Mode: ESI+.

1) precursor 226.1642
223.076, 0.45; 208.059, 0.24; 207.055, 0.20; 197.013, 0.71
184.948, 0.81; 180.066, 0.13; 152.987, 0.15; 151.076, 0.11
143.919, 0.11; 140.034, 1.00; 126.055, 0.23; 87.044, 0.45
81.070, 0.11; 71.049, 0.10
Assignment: By mass alone: 81.070 C6H9+. Eluted at 57 s.

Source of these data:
Source: Equus quagga boehmi
MS platform: Q Exactive
Material: feces
Extract: 50% methanol
Method: LC-MS/MS, Q Exactive, DDA
Title: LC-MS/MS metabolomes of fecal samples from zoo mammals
